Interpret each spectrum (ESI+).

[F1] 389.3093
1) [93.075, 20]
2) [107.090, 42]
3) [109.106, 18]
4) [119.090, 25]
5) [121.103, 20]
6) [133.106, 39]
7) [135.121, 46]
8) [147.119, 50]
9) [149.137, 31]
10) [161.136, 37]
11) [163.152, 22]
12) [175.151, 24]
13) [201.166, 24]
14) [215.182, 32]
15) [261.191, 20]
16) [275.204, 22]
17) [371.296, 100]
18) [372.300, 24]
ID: Composition C25H41O3+; not identified further. This scan alone may not settle the call. Much of the strong signal is not assigned to this ion. RT 7.1 min.

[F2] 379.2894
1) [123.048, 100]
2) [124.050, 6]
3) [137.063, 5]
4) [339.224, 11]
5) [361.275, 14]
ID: Ion formula probably C23H39O4+. This scan alone may not settle the call. Much of the strong signal is not assigned to this ion. RT 7.2 min.

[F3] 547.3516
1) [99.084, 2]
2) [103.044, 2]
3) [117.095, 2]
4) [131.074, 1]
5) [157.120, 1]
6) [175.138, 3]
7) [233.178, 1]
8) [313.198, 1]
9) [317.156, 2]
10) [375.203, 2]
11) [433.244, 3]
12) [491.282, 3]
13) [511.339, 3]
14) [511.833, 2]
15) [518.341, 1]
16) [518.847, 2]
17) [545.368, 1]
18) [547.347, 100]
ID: Not annotated. RT 7.4 min.

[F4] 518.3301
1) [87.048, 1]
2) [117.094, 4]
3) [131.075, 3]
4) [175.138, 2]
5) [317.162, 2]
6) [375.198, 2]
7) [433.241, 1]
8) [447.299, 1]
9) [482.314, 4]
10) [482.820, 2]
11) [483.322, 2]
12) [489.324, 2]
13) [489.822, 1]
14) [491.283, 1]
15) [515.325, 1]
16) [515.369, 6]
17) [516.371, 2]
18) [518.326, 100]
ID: Ion formula probably C26H49NO7P+. This scan alone may not settle the call. RT 7.1 min.

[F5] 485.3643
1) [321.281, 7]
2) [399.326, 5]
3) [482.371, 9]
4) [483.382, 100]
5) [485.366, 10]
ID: Composition C29H50NaO4+; not identified further. This ion alone may not settle the call. Much of the strong signal is not assigned to this ion. RT 8.2 min.

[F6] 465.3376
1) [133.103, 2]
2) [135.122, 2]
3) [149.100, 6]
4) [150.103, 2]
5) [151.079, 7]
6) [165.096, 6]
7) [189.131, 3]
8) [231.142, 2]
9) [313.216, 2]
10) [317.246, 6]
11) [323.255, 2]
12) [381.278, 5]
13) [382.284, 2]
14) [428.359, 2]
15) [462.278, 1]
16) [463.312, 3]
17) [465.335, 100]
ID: Ion formula probably C29H46NaO3+. This ion alone may not settle the call. RT 7.4 min.

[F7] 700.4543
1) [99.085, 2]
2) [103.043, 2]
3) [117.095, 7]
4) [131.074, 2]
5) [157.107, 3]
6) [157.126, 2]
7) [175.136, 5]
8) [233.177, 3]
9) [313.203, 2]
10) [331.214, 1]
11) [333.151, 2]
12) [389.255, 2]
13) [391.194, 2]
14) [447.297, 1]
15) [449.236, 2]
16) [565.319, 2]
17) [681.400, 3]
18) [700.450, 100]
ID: Unassigned. RT 8.0 min.

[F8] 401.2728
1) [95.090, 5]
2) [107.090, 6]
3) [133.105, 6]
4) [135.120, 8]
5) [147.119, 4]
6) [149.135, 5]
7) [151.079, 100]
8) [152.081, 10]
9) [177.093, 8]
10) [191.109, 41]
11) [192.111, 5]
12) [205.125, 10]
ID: Ion formula probably C25H37O4+. This scan alone may not settle the call. Much of the strong signal is not assigned to this ion. RT 7.2 min.

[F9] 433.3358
1) [107.090, 5]
2) [113.063, 5]
3) [121.103, 5]
4) [135.122, 6]
5) [145.105, 6]
6) [147.121, 17]
7) [159.120, 9]
8) [161.135, 19]
9) [173.136, 6]
10) [215.182, 5] C16H23+
11) [255.213, 100] C19H27+
12) [256.217, 26]
13) [273.223, 86] C19H29O+
14) [274.227, 22]
15) [357.278, 5] C24H37O2+ (C3H8O2 lost)
16) [415.324, 20] C27H43O3+ (H2O lost)
17) [416.321, 4]
18) [433.331, 7] C27H45O4+ (precursor)
ID: Ion formula probably C27H45O4+. This scan alone may not settle the call. (p = 0.89). RT 7.2 min.
Possible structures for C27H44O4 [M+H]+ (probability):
- CC1COC(C2(O)OC3CC4C5CCC6CC(O)CCC6(C)C5CCC4(C)C3C2C)C1 0.17
- CC1COC2(OC3CC4C5CCC6CC(O)CCC6(C)C5CCC4(C)C3C2C)C(O)C1 0.04
- Barbourgenin, CC1C2C(CC3C4CCC5CC(O)CCC5(C)C4CCC32C)OC12CCC(CO)CO2 0.04
- other 0.75

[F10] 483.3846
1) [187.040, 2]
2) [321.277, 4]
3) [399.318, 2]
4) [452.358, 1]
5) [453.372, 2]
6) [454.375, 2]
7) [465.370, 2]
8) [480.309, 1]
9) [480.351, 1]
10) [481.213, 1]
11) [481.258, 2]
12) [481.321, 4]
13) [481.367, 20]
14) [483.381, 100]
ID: Ion formula probably C30H52NaO3+. This scan alone may not settle the call. RT 8.2 min.

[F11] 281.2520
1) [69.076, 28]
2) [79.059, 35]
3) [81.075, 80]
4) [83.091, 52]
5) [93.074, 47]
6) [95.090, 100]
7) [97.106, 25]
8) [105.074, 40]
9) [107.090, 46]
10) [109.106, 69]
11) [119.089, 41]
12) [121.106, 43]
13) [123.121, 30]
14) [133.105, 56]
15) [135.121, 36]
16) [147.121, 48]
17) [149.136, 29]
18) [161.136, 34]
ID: Composition C18H33O2+; not identified further. Much of the strong signal is not assigned to this ion. RT 6.8 min.

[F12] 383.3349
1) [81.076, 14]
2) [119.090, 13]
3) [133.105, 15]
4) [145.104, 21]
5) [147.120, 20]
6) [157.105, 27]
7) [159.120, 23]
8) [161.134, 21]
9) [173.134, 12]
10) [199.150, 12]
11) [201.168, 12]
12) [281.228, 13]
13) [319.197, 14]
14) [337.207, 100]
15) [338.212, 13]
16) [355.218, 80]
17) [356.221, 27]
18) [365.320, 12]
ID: Ion formula probably C27H43O+. This scan alone may not settle the call. Much of the strong signal is not assigned to this ion. RT 6.8 min.

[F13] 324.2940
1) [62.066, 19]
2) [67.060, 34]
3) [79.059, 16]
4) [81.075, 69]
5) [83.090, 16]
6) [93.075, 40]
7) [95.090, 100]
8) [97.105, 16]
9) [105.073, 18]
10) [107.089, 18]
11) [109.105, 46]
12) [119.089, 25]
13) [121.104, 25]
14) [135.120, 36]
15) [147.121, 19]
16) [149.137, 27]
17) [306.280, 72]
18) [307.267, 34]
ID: Ion formula probably C20H38NO2+. This scan alone may not settle the call. Much of the strong signal is not assigned to this ion. RT 7.3 min.

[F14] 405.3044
1) [133.104, 15]
2) [135.120, 13]
3) [145.105, 53]
4) [149.137, 21]
5) [159.120, 21]
6) [161.136, 14]
7) [199.150, 23] C15H19+
8) [201.167, 16]
9) [213.168, 16]
10) [215.181, 29] C16H23+
11) [227.182, 14] C17H23+
12) [309.260, 100] C23H33+ (C2H8O4 lost)
13) [310.264, 26]
14) [319.243, 12] C24H31+ (CH10O4 lost)
15) [337.255, 34] C24H33O+ (CH8O3 lost)
16) [355.264, 46] C24H35O2+ (CH6O2 lost)
17) [356.266, 15]
18) [369.281, 28] C25H37O2+ (2 H2O lost)
ID: Tentatively methyl (3alpha)-3-hydroxy-12-oxocholan-24-oate, COC(=O)CCC(C)C1CCC2C3CCC4CC(O)CCC4(C)C3CC(=O)C12C (C25H40O4, [M+H]+). Class: Steroids and steroid derivatives. This scan alone may not settle the call. (p = 0.55). RT 6.8 min.
Possible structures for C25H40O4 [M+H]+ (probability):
- methyl (3alpha)-3-hydroxy-12-oxocholan-24-oate, COC(=O)CCC(C)C1CCC2C3CCC4CC(O)CCC4(C)C3CC(=O)C12C 0.55
- 7b-Hydroxy-3-oxo-5b-cholan-24-oate, COC(=O)CCC(C)C1CCC2C3C(O)CC4CC(=O)CCC4(C)C3CCC12C 0.07
- COC(=O)CCC(C)C1CCC2C3CCC4CCCCC4(C)C3C(O)C(=O)C12C 0.07
- COC1CCC2(C)C(CCC3C2CC(=O)C2(C)C(C(C)CCC(=O)O)CCC32)C1 0.03
- other 0.28

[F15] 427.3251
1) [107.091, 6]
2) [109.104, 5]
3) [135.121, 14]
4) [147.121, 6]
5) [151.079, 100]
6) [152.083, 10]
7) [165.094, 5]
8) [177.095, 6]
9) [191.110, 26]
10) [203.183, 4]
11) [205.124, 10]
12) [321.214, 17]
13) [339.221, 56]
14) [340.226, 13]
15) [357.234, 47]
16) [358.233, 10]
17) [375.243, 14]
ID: Ion formula probably C28H43O3+. Much of the strong signal is not assigned to this ion. RT 7.3 min.

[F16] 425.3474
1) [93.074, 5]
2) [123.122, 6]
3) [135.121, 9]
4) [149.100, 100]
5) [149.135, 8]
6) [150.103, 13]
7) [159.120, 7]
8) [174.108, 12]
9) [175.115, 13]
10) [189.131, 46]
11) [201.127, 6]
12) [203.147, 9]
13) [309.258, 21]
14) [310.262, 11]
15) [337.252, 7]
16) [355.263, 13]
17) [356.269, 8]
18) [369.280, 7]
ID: Ion formula probably C29H45O2+. This scan alone may not settle the call. Much of the strong signal is not assigned to this ion. RT 6.8 min.

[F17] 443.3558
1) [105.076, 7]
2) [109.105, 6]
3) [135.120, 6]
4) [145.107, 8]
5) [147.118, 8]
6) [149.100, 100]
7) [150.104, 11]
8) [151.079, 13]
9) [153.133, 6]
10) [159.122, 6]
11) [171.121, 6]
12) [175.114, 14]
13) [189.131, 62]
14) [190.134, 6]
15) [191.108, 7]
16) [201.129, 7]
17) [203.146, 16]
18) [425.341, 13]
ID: Composition C29H47O3+; not identified further. This scan alone may not settle the call. Much of the strong signal is not assigned to this ion. RT 6.7 min.

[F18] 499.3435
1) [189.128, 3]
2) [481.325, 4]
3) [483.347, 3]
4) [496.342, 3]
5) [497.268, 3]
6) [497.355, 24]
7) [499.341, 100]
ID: Ion formula probably C29H48NaO5+. This scan alone may not settle the call. RT 8.2 min.

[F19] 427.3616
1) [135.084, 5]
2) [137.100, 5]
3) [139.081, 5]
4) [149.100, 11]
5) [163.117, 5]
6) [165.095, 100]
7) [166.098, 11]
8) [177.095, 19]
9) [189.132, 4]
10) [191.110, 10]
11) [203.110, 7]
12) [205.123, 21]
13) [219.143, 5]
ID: Composition C29H47O2+; not identified further. This scan alone may not settle the call. Much of the strong signal is not assigned to this ion. RT 8.3 min.

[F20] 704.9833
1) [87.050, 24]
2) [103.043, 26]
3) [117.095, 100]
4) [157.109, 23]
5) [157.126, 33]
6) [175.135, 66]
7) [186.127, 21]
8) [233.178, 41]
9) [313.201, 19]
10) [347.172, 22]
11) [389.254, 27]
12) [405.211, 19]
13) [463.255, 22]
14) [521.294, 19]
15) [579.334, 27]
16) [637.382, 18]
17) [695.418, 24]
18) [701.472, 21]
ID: Tentative formulas, best first: C18H21BrF2KN4O16+, score 1.00. If right, neutral C18H21BrF2N4O16, [M+K]+. RT 8.2 min.

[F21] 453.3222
1) [95.090, 2]
2) [107.090, 2]
3) [115.041, 15] C5H7O3+
4) [121.105, 2]
5) [131.004, 1]
6) [135.120, 1]
7) [137.062, 2]
8) [163.151, 1]
9) [165.094, 2] C10H13O2+
10) [177.094, 2]
11) [266.036, 1]
12) [317.247, 3]
13) [331.175, 1]
14) [357.281, 1]
15) [358.280, 1]
16) [361.276, 2]
17) [447.249, 1]
18) [453.319, 100] C24H46NaO6+ (precursor)
ID: Ion C24H46NaO6+, likely [M+Na]+ of C24H46O6; structure open. This scan alone may not settle the call. (p = 0.86). RT 7.0 min.

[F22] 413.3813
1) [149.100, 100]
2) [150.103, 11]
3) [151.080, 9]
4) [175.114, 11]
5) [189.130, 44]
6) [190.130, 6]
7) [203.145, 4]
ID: Ion formula probably C29H49O+. This scan alone may not settle the call. Much of the strong signal is not assigned to this ion. RT 8.1 min.

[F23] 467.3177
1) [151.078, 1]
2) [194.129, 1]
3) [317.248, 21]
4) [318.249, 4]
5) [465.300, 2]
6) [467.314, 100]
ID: Ion formula probably C28H44NaO4+. This scan alone may not settle the call. (p = 0.78). RT 7.3 min.

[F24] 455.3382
1) [95.090, 1]
2) [107.092, 1]
3) [109.104, 1]
4) [115.040, 17] C5H7O3+
5) [121.103, 1] C9H13+
6) [123.122, 1]
7) [135.124, 1]
8) [145.105, 1]
9) [147.120, 1]
10) [151.080, 1]
11) [159.123, 1]
12) [185.137, 1]
13) [189.124, 1]
14) [191.072, 1]
15) [339.221, 1]
16) [363.292, 2]
17) [455.336, 100] C24H48NaO6+ (precursor)
ID: Ion C24H48NaO6+, likely [M+Na]+ of C24H48O6; structure open. This scan alone may not settle the call. (p = 0.80). RT 7.4 min.

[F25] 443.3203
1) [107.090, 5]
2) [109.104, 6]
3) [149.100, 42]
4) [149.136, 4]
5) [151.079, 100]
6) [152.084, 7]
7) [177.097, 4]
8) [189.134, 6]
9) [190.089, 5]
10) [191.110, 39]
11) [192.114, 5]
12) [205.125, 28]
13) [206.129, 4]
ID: Ion formula probably C28H43O4+. This scan alone may not settle the call. Much of the strong signal is not assigned to this ion. RT 7.9 min.

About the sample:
Source: Mus musculus
Acquired on: impact
Study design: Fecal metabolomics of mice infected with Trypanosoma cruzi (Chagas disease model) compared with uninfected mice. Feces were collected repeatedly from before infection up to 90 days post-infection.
Method: LC-MS C18 positive ESI, maXis Impact
Material: feces
Treatment: Trypanosoma cruzi infection (CL+Luc)
Latitude and longitude as deposited: 32.84 N, 117.26 W
Time: day 90 post-infection
Extract: 50% methanol
Infection phase: post
Health: Chagas disease (infected)
Tags: Chagas, fecal, Trypanosoma cruzi
